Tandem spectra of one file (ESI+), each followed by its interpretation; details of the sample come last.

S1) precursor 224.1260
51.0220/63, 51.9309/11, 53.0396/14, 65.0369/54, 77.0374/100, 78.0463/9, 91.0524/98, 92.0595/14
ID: Best ion formula, uncertain: C12H18NO3+. This scan alone may not settle the call. Elutes at 0.1 min.
Fragment ions: 51.0220: C4H3+; 53.0396: C4H5+; 65.0369: C5H5+; 77.0374: C6H5+; 91.0524: C7H7+

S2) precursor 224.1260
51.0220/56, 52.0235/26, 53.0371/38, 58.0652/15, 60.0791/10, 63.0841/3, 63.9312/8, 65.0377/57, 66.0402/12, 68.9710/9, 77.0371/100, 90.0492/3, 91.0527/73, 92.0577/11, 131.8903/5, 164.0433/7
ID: Best ion formula, uncertain: C12H18NO3+. This scan alone may not settle the call. Elutes at 0.1 min.
Fragment ions: 51.0220: C4H3+; 53.0371: C4H5+; 58.0652: C3H8N+; 60.0791: C3H10N+; 65.0377: C5H5+; 77.0371: C6H5+; 91.0527: C7H7+

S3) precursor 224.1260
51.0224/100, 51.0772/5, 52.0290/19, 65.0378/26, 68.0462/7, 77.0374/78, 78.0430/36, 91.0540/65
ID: Composition C12H18NO3+; not identified further. This scan alone may not settle the call. Elutes at 0.2 min.
Fragment ions: 51.0224: C4H3+; 65.0378: C5H5+; 77.0374: C6H5+; 91.0540: C7H7+

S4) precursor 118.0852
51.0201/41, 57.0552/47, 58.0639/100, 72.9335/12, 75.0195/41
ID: Composition C5H12NO2+; not identified further. This scan alone may not settle the call. Some main peaks are unassigned, so the spectrum may be mixed. Elutes at 0.3 min.

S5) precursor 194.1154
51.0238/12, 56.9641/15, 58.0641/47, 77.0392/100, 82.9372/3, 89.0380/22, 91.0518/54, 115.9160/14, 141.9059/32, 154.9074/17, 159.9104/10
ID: Likely formula C11H15NO2 ([M+H]+, ion C11H16NO2+). Elutes at 0.3 min.
Fragment ions: 51.0238: C4H3+; 58.0641: C3H8N+; 77.0392: C6H5+; 89.0380: C7H5+
Chance of each structure for C11H15NO2 [M+H]+: 3,4-Methylenedioxy-N-methylamphetamine (MDMA), CNC(C)Cc1ccc2c(c1)OCO2 (0.15); other (0.85)

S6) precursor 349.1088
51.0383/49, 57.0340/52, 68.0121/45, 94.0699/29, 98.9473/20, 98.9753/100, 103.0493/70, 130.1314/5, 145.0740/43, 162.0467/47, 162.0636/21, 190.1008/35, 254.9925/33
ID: Small ions: 68.0121 C3H2NO+, 57.0340 C3H5O+. Elutes at 0.5 min.

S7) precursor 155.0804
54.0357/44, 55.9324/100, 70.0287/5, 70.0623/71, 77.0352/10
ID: Best ion formula, uncertain: C7H11N2O2+. Some main peaks are unassigned, so the spectrum may be mixed. Elutes at 0.5 min.

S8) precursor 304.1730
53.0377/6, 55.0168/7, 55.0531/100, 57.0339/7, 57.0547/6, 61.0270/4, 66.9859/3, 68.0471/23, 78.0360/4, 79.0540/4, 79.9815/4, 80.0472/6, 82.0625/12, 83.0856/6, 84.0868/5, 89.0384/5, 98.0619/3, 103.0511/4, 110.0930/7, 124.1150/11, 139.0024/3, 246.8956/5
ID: Ranked ion formulas (unconfirmed): C14H26NO6+ (45% of fragment height). Small ions: 89.0384 C7H5+, 83.0856 C6H11+, 57.0339 C3H5O+, 55.0531 C4H7+, 55.0168 C3H3O+. Elutes at 0.5 min.

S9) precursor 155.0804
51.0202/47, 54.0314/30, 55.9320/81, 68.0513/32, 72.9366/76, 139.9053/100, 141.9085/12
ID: Best ion formula, uncertain: C7H11N2O2+. Some main peaks are unassigned, so the spectrum may be mixed. Elutes at 0.6 min.

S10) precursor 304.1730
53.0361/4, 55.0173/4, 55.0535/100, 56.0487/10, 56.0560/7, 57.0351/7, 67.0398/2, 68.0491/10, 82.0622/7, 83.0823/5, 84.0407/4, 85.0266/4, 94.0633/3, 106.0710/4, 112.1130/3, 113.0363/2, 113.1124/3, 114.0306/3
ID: Small ions: 56.0487 C3H6N+, 55.0535 C4H7+. Elutes at 0.6 min.

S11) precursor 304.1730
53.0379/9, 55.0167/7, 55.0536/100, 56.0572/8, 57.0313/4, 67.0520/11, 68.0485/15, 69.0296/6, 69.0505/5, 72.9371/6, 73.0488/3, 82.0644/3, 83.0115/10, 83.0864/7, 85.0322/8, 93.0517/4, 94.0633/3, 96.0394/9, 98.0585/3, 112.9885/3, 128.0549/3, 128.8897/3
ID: Small ions: 83.0864 C6H11+, 55.0536 C4H7+, 55.0167 C3H3O+. Elutes at 0.6 min.

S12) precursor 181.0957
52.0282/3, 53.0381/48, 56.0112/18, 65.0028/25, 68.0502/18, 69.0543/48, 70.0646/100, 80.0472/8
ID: Best ion formula, uncertain: C9H13N2O2+. Elutes at 0.6 min.
Fragment ions: 53.0381: C4H5+; 65.0028: C4HO+; 68.0502: C4H6N+; 70.0646: C4H8N+

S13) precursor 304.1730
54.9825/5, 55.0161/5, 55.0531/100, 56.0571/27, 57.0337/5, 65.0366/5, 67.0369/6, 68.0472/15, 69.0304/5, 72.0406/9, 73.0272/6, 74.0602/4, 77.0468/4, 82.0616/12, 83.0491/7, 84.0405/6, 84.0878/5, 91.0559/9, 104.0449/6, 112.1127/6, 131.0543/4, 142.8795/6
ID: Ranked ion formulas (unconfirmed): C14H26NO6+ (43% of fragment height). Small ions: 112.1127 C7H14N+, 73.0272 C3H5O2+, 57.0337 C3H5O+, 55.0531 C4H7+, 55.0161 C3H3O+. Elutes at 0.6 min.

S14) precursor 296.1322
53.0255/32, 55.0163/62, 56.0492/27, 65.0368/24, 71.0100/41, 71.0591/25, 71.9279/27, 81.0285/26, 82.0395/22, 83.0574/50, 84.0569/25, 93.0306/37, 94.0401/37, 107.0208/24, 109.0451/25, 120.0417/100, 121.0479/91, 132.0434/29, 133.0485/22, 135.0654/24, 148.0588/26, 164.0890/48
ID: [M+H]+ of C12H17N5O4; best candidate, uncertain: N6,N6-Dimethyladenosine, CN(C)c1ncnc2c1ncn2C1OC(CO)C(O)C1O. Elutes at 0.7 min.
Fragment ions: 56.0492: C3H6N+; 65.0368: C5H5+; 71.0591: C3H7N2+; 82.0395: C3H4N3+; 94.0401: C4H4N3+; 132.0434: C8H6NO+; 133.0485: C5H9O4+
Chance of each structure for C12H17N5O4 [M+H]+: N6,N6-Dimethyladenosine, CN(C)c1ncnc2c1ncn2C1OC(CO)C(O)C1O (0.58); other (0.42)

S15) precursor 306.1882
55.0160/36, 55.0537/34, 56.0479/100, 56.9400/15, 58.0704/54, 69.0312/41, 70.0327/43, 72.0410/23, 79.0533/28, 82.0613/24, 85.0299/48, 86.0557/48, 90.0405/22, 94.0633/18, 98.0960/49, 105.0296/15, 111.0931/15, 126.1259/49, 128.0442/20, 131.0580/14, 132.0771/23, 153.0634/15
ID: Losses from the precursor: C6H12O6 to 126.1259. Small ions: 126.1259 C8H16N+, 98.0960 C6H12N+, 56.0479 C3H6N+, 55.0537 C4H7+, 55.0160 C3H3O+. Elutes at 0.7 min.

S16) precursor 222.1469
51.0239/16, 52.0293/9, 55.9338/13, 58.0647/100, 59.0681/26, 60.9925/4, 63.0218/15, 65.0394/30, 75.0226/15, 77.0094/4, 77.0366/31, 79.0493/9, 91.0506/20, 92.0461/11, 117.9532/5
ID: Best ion formula, uncertain: C13H20NO2+. Elutes at 0.8 min.
Fragment ions: 51.0239: C4H3+; 58.0647: C3H8N+; 63.0218: C5H3+; 65.0394: C5H5+

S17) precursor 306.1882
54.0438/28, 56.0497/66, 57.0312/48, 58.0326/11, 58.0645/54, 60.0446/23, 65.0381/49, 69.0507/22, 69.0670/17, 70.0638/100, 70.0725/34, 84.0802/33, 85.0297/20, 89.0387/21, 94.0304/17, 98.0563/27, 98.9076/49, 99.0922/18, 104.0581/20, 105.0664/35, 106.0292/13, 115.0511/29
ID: Ranked ion formulas (unconfirmed): C14H28NO6+ (45% of fragment height). Small ions: 99.0922 C5H11N2+, 89.0387 C7H5+, 85.0297 C4H5O2+, 84.0802 C5H10N+, 70.0638 C4H8N+, 60.0446 C2H6NO+, 58.0645 C3H8N+, 56.0497 C3H6N+. Often a marker: 84.0802 (lysine or pipecolate immonium), 70.0638 (proline immonium); isomers are possible. Elutes at 0.8 min.

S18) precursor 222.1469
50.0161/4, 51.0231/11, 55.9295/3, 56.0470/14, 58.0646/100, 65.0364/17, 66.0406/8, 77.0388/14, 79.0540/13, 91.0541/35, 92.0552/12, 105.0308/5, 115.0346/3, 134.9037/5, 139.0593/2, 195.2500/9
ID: Best ion formula, uncertain: C13H20NO2+. This scan alone may not settle the call. Elutes at 0.8 min.
Fragment ions: 51.0231: C4H3+; 58.0646: C3H8N+; 77.0388: C6H5+; 79.0540: C6H7+; 91.0541: C7H7+

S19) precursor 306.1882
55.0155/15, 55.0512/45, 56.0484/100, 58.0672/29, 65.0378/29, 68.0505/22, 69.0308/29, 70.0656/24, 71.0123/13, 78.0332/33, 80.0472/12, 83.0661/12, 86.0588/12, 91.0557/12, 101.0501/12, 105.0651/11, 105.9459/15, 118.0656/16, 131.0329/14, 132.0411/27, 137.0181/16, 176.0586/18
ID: Small ions: 118.0656 C8H8N+, 86.0588 C4H8NO+, 71.0123 C3H3O2+, 70.0656 C4H8N+, 68.0505 C4H6N+, 56.0484 C3H6N+. Often a marker: 70.0656 (proline immonium); isomers are possible. Elutes at 0.8 min.

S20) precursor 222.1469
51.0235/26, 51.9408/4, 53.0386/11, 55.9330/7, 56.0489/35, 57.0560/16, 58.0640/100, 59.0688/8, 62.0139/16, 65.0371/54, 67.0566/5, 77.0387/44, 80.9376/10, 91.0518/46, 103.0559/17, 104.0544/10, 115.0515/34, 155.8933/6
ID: Best ion formula, uncertain: C13H20NO2+. Elutes at 0.8 min.
Fragment ions: 51.0235: C4H3+; 53.0386: C4H5+; 56.0489: C3H6N+; 58.0640: C3H8N+; 65.0371: C5H5+; 77.0387: C6H5+

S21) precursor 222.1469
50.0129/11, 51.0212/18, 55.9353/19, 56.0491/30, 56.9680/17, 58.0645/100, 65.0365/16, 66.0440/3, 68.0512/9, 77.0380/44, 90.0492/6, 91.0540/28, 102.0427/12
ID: Best ion formula, uncertain: C13H20NO2+. Elutes at 0.8 min.
Fragment ions: 51.0212: C4H3+; 56.0491: C3H6N+; 58.0645: C3H8N+; 77.0380: C6H5+; 91.0540: C7H7+

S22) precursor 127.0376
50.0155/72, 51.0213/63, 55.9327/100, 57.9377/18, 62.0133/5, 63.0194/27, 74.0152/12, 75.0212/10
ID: Composition C6H7O3+; not identified further. Elutes at 0.8 min.
Fragment ions: 51.0213: C4H3+ loss of C2H4O3

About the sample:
Organism or sample type: Antarctic bacteria
Mass spectrometer: Agilent QTOF
Preparation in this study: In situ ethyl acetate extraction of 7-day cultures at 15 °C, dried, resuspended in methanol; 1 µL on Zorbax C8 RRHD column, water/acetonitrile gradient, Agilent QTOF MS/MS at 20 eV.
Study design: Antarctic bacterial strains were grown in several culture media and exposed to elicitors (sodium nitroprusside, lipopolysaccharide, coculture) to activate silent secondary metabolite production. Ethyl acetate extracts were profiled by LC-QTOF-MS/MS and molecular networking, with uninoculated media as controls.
Medium: CGA
Dataset: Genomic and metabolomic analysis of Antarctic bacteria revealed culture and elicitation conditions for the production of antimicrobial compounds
